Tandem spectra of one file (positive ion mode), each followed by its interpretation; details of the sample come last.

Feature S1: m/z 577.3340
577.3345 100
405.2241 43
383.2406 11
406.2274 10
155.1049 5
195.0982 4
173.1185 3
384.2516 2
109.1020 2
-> Ion formula probably C30H50NaO9+. RT 7.7 min.
Fragment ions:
109.1020: C8H13+
155.1049: C7H16NaO2+
195.0982: C9H16NaO3+
383.2406: C19H36NaO6+ (C11H14O3 lost)
405.2241: C21H34NaO6+ (C9H16O3 lost)
577.3345: precursor

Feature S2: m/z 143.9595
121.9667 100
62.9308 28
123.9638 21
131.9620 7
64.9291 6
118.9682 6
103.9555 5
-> Likely inorganic or metal-containing ion. Confidence 0.80. RT 13.0 min.

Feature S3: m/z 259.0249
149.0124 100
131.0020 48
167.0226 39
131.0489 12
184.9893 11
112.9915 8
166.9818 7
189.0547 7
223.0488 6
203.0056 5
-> Likely metal adduct ion. Confidence 0.82. RT 4.7 min.

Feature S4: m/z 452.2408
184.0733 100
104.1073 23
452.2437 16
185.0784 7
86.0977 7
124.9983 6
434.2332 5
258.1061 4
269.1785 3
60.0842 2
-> A weak lead: LPC 12:2;O, C20H38NO8P, [M+H]+. Confidence 0.80. RT 4.4 min.
Fragment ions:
104.1073: C5H14NO+
184.0733: C5H15NO4P+
434.2332: C20H37NO7P+ (H2O lost)
452.2437: precursor

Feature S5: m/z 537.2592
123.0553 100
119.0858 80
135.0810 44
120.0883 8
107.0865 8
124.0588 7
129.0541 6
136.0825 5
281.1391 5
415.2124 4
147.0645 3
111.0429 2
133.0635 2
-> Small ions: 135.0810 C9H11O+, 119.0858 C9H11+, 107.0865 C8H11+. RT 6.3 min.

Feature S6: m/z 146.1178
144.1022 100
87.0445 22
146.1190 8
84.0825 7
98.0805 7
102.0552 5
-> Ion formula C7H16NO2+; adduct and structure open. RT 0.3 min.

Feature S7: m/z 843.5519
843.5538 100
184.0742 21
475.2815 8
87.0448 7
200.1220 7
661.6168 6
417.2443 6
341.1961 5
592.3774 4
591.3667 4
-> Ion formula probably C44H80N2O11P+. Confidence 0.59. RT 10.8 min.
Fragment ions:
87.0448: C4H7O2+
184.0742: C5H15NO4P+
341.1961: C18H29O6+
592.3774: C33H55NO6P+
843.5538: precursor

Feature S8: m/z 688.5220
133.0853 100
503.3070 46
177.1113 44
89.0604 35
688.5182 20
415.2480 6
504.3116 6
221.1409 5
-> Likely formula C34H70O12 ([M+NH4]+, ion C34H74NO12+). Likely class: Organooxygen compounds. Confidence 0.87. RT 7.7 min.
Fragment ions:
89.0604: C4H9O2+
133.0853: C6H13O3+
177.1113: C8H17O4+
503.3070: C22H47O12+ (C12H27N lost)
688.5182: precursor
Structure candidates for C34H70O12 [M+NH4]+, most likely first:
36% CCCCCCCCCCCCOCCOCCOCCOCCOCCOCCOCCOCCOCCOCCOCCO
4% CCCCCCCCCCC(C)OCCOCCOCCOCCOCCOCCOCCOCCOCCOCCOCCO (in silico)
60% not listed

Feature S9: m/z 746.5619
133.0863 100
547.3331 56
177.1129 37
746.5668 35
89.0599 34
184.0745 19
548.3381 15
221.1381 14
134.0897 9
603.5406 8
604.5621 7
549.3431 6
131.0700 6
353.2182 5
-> Ion formula probably C37H80NO13+. Likely class: Organooxygen compounds. Confidence 0.66. RT 8.0 min.
Fragment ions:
89.0599: C4H9O2+
131.0700: C6H11O3+
133.0863: C6H13O3+
177.1129: C8H17O4+
221.1381: C10H21O5+
353.2182: C16H33O8+
547.3331: C24H51O13+ (C13H29N lost)
746.5668: precursor
Structure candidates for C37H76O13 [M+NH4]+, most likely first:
16% CCCCCCCCCCCCCOCCOCCOCCOCCOCCOCCOCCOCCOCCOCCOCCOCCO
6% CCCCCCCCCCCC(C)OCCOCCOCCOCCOCCOCCOCCOCCOCCOCCOCCOCCO (in silico)
78% not listed

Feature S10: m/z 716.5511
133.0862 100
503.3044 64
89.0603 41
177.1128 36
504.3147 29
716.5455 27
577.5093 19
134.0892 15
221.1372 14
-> Likely formula C36H74O12 ([M+NH4]+, ion C36H78NO12+). Likely class: Organooxygen compounds. Confidence 0.73. RT 8.4 min.
Fragment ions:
89.0603: C4H9O2+
133.0862: C6H13O3+
177.1128: C8H17O4+
221.1372: C10H21O5+
503.3044: C22H47O12+
716.5455: precursor
Structure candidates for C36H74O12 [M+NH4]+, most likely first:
46% CCCCCCCCCCCCCCOCCOCCOCCOCCOCCOCCOCCOCCOCCOCCOCCO
54% not listed

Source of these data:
Source given for the study: food metagenome
Mass spectrometer: maXis
Preparation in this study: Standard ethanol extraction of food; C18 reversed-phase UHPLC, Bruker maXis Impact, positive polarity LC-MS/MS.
Study design: Untargeted LC-MS/MS metabolomics of a plate of diverse complex food samples from the Global FoodOmics project. Each run is a different food item extracted with ethanol; no treatment comparison is designed.
Method: C18 RP-UHPLC, positive polarity, maXis Impact
Material: food
Extract: ethanol
Food item: buttery spread whipped
Project: GFOP - Food - Plate9 complex
Keywords: Global FoodOmics, GFOP, food, complex, metabolome, microbiome
